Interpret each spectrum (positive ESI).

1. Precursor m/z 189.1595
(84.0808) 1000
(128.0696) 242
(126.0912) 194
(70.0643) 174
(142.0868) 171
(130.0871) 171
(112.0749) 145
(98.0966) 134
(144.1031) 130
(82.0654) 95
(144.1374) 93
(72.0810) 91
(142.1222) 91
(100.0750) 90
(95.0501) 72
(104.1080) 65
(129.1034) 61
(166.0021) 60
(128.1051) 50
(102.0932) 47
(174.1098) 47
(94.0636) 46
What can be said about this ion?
Tentative composition C9H21N2O2+. Observed at 0.3 min.
Annotated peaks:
  70.0643 = C4H8N+
  72.0810 = C4H10N+
  82.0654 = C5H8N+
  84.0808 = C5H10N+
  94.0636 = C6H8N+ loss of C3H13NO2
  95.0501 = C6H7O+ loss of C3H14N2O
  98.0966 = C6H12N+ loss of C3H9NO2
  100.0750 = C5H10NO+ loss of C4H11NO
  102.0932 = C5H12NO+ loss of C4H9NO
  104.1080 = C5H14NO+ loss of C4H7NO
  112.0749 = C6H10NO+ loss of C3H11NO
  126.0912 = C7H12NO+ loss of C2H9NO
  129.1034 = C6H13N2O+ loss of C3H8O
  130.0871 = C6H12NO2+ loss of C3H9N
  142.1222 = C8H16NO+ loss of CH5NO
  144.1031 = C7H14NO2+ loss of C2H7N
  144.1374 = C8H18NO+ loss of CH3NO

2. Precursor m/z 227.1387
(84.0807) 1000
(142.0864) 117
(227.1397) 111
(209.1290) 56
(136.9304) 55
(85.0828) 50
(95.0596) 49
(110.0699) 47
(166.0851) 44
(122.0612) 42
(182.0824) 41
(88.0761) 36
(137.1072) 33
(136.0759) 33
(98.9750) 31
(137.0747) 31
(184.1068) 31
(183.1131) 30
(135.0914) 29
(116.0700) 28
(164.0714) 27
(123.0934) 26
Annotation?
Ranked ion formulas (unconfirmed): C11H19N2O3+ (75% of fragment height). The first would be C11H18N2O3 as [M+H]+. Assuming C11H19N2O3+: main product ions: 209.1290 C11H17N2O2+, 182.0824 C9H12NO3+, 166.0851 C9H12NO2+, 142.0864 C7H12NO2+, 122.0612 C7H8NO+, 95.0596 C5H7N2+, 84.0807 C5H10N+. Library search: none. Observed at 0.3 min.

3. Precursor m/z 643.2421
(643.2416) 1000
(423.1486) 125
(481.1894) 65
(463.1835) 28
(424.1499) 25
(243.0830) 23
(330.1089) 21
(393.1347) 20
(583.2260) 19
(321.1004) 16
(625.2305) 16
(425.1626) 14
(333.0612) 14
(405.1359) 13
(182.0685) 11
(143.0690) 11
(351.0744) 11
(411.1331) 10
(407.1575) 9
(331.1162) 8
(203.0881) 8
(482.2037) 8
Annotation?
Precursor loses H2O to 625.2305, C6H10O5 to 481.1894. Ranked ion formulas (unconfirmed): C34H35N4O9+ (100% of fragment height). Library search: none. Observed at 0.5 min.

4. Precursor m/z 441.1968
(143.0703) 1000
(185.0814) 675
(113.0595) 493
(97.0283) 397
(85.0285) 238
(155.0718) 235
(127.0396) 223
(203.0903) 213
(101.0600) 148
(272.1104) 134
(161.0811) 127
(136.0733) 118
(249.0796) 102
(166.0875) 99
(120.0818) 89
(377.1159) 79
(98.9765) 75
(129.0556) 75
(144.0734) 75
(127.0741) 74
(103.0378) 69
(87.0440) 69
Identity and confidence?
Low-mass fragments fit 103.0378 C4H7O3+, 87.0440 C4H7O2+. Ranked ion formulas (unconfirmed): C23H29N4O3S+ (100% of fragment height). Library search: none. Observed at 0.5 min.

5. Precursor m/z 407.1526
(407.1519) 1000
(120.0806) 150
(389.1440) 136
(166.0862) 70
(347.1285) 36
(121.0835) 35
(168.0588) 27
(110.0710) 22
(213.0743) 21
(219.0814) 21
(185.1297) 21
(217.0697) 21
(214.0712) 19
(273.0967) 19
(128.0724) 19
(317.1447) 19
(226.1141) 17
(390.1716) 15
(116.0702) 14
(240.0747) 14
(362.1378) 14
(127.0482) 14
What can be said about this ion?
Precursor loses H2O to 389.1440, C2H4O2 to 347.1285. Ranked ion formulas (unconfirmed): C19H21F2N4O4+ (96% of fragment height). The first would be C19H20F2N4O4 as [M+H]+. Assuming C19H21F2N4O4+: assigned ions: 389.1440 C19H19F2N4O3+, 226.1141 C11H14F2N3+, 185.1297 C9H17N2O2+, 128.0724 C6H10NO2+, 116.0702 C5H10NO2+. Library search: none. Observed at 0.6 min.

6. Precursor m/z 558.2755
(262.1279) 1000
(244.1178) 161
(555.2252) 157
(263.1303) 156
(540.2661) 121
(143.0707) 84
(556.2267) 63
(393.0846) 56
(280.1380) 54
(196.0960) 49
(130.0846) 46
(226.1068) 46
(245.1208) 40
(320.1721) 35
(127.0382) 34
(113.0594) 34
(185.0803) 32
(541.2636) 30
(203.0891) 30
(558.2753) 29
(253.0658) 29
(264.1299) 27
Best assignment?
Precursor loses H2O to 540.2661. Ranked ion formulas (unconfirmed): C30H40NO9+ (81% of fragment height); C27H44NO9S+ (81% of fragment height). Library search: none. Observed at 0.7 min.

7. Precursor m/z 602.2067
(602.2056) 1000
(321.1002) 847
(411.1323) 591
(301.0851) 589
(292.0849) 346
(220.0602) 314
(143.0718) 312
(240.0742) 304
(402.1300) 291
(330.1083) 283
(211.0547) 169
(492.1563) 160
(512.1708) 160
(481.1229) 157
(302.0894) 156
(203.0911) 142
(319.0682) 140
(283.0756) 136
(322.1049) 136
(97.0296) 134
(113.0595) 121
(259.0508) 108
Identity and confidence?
Ranked ion formulas (unconfirmed): C26H36NO15+ (100% of fragment height). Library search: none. Observed at 0.8 min.

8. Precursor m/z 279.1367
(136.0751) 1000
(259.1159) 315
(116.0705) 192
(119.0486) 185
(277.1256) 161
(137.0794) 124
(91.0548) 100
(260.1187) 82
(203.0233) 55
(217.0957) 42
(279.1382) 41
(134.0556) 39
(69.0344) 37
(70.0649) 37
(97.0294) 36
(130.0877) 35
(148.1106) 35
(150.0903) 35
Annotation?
[M+H]+ of C14H18N2O4; probably tyrosyl-proline, NC(Cc1ccc(O)cc1)C(=O)N1CCCC1C(=O)O or a near isomer. Class: Carboxylic acids and derivatives. Observed at 1.0 min.
Annotated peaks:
  91.0548 = C7H7+
  116.0705 = C5H10NO2+
  119.0486 = C8H7O+
  136.0751 = C8H10NO+
  217.0957 = C12H13N2O2+ loss of C2H6O2
Structure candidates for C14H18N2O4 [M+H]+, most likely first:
  tyrosyl-proline, NC(Cc1ccc(O)cc1)C(=O)N1CCCC1C(=O)O 87%
  something else 13%

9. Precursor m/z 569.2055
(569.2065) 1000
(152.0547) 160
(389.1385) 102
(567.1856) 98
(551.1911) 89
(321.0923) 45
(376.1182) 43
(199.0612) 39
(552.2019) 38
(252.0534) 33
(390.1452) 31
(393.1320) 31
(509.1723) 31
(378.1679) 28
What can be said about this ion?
Precursor loses H2O to 551.1911, C6H12O6 to 389.1385. Ranked ion formulas (unconfirmed): C31H29N4O7+ (100% of fragment height); C36H29N2O5+ (100% of fragment height). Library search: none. Observed at 1.0 min.

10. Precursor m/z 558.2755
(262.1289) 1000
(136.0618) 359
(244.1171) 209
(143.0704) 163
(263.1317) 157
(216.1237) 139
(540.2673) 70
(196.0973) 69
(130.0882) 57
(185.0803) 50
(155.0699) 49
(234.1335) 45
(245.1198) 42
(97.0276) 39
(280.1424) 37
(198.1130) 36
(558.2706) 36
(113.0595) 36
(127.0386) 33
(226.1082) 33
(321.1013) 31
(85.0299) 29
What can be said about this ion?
Ranked ion formulas (unconfirmed): C27H44NO9S+ (100% of fragment height); C30H40NO9+ (96% of fragment height). Assuming C27H44NO9S+: main product ions: 540.2673 C27H42NO8S+, 216.1237 C10H18NO4+, 196.0973 C10H14NO3+, 185.0803 C9H13O4+, 155.0699 C8H11O3+, 143.0704 C7H11O3+, 136.0618 C4H10NO4+, 130.0882 C6H12NO2+. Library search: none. Observed at 1.2 min.

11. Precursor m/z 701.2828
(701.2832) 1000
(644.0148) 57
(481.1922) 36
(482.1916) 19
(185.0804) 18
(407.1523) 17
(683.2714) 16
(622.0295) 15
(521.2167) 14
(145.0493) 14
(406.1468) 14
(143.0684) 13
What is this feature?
Precursor loses H2O to 683.2714, C6H12O6 to 521.2167. Formula: undetermined. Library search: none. Observed at 1.4 min.

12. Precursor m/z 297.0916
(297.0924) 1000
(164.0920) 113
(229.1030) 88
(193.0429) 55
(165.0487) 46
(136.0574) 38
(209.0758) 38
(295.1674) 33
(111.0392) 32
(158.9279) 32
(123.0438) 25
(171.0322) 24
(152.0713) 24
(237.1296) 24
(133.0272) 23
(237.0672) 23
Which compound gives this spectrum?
Precursor loses C5H8O4 to 165.0487. Ranked ion formulas (unconfirmed): C13H17N2O4S+ (76% of fragment height). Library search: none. Observed at 1.5 min.

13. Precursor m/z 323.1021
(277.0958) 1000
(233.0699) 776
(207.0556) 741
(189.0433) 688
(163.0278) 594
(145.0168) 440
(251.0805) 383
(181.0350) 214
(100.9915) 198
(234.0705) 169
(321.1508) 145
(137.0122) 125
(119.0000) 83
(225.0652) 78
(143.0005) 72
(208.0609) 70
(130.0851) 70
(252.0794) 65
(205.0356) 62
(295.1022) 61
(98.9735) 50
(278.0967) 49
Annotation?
Reads as metal adduct ion. Observed at 1.5 min.

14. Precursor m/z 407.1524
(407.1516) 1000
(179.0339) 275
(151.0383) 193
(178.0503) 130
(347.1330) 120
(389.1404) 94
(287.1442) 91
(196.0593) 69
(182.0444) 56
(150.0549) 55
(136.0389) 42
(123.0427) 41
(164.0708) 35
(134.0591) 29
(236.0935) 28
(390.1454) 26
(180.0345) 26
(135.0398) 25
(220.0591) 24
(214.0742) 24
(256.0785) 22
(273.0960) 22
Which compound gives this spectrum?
Precursor loses H2O to 389.1404, C2H4O2 to 347.1330. Formula: undetermined. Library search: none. Observed at 1.5 min.

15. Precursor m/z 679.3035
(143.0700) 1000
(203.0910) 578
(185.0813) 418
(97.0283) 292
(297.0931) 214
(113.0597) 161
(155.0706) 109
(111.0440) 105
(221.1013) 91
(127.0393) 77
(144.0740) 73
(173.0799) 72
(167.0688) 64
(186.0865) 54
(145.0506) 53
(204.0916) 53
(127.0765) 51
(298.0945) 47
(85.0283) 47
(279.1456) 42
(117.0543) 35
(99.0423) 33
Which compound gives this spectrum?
Tentative composition C27H51O19+. Observed at 1.6 min.
Annotated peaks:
  85.0283 = C4H5O2+
  97.0283 = C5H5O2+
  111.0440 = C6H7O2+
  113.0597 = C6H9O2+
  127.0393 = C6H7O3+
  127.0765 = C7H11O2+
  143.0700 = C7H11O3+
  145.0506 = C6H9O4+
  155.0706 = C8H11O3+
  167.0688 = C9H11O3+
  173.0799 = C8H13O4+
  185.0813 = C9H13O4+
  203.0910 = C9H15O5+
  221.1013 = C9H17O6+
  279.1456 = C12H23O7+
  297.0931 = C21H13O2+

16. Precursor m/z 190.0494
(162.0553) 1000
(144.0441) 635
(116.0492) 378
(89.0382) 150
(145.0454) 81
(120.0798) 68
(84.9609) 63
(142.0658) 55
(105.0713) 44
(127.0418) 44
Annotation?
Likely Kynurenic acid, O=C(O)c1cc(=O)c2ccccc2[nH]1 (C10H7NO3, [M+H]+). Class: Quinolines and derivatives. Observed at 1.7 min.
Annotated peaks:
  89.0382 = C7H5+
  116.0492 = C8H6N+ loss of C2H2O3
  144.0441 = C9H6NO+ loss of CH2O2
  162.0553 = C9H8NO2+ loss of CO
Structure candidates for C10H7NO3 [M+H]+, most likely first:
  Kynurenic acid, O=C(O)c1cc(=O)c2ccccc2[nH]1 77%
  8-hydroxy-2-quinolinecarboxylic acid, O=C(O)c1ccc2cccc(O)c2n1 5%
  something else 18%

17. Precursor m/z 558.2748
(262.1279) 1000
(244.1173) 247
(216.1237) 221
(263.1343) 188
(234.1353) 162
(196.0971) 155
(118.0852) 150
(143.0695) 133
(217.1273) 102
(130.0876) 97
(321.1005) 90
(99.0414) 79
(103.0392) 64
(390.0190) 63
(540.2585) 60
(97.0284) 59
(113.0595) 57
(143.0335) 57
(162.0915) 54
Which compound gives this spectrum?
C23H44NO14+; most likely C23H43NO14 as [M+H]+. No structure assigned. Observed at 1.8 min.
Annotated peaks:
  97.0284 = C5H5O2+
  103.0392 = C4H7O3+
  113.0595 = C6H9O2+
  118.0852 = C5H12NO2+
  130.0876 = C6H12NO2+
  143.0335 = C6H7O4+
  143.0695 = C7H11O3+
  162.0915 = C10H12NO+
  196.0971 = C10H14NO3+
  216.1237 = C10H18NO4+
  234.1353 = C10H20NO5+
  244.1173 = C11H18NO5+
  262.1279 = C11H20NO6+
  321.1005 = C9H21O12+

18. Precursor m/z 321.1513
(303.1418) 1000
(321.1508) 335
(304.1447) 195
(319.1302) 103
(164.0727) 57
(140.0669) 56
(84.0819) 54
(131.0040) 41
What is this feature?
Precursor loses H2O to 303.1418. Low-mass fragments fit 84.0819 C5H10N+. Formula: undetermined. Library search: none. Observed at 2.0 min.

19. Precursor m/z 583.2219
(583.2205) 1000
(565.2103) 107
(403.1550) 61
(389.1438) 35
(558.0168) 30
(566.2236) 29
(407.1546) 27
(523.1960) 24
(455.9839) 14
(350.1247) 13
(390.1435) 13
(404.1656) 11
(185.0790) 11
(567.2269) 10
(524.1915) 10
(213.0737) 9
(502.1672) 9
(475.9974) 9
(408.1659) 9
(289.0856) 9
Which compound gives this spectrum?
Precursor loses H2O to 565.2103, C2H4O2 to 523.1960, C6H12O6 to 403.1550. Ranked ion formulas (unconfirmed): C37H31N2O5+ (85% of fragment height). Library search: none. Observed at 2.8 min.

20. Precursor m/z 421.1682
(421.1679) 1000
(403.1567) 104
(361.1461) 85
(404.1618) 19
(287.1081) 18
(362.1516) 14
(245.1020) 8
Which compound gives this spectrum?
C16H30NaO11+; most likely C16H30O11 as [M+Na]+. No structure assigned. Class: Organooxygen compounds. Observed at 2.9 min.
Annotated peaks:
  287.1081 = C11H20NaO7+
  361.1461 = C14H26NaO9+ loss of C2H4O2
  403.1567 = C16H28NaO10+ loss of H2O
  421.1679 = C16H30NaO11+ precursor

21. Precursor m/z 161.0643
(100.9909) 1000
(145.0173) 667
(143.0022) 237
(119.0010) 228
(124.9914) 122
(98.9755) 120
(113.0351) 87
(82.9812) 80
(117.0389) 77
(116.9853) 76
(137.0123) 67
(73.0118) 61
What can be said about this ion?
Likely calcium adduct ion: CaC9H13+. Observed at 2.9 min.

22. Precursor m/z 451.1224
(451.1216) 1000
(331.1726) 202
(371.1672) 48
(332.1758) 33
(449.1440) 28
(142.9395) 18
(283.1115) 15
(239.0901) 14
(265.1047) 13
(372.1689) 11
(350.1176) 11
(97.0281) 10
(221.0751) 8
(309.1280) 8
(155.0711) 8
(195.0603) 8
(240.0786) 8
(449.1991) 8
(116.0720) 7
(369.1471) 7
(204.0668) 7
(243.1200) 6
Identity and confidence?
Tentative composition C19H24NaO11+. Another ion of the same compound would help confirm this. Observed at 2.9 min.

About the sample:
Species: Homo sapiens
Instrument: maXis
Study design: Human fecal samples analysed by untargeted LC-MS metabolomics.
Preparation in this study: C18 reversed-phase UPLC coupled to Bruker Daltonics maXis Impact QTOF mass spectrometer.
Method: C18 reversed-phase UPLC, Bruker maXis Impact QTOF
Material: feces
Dataset: ONR - Human- QTOF
MassIVE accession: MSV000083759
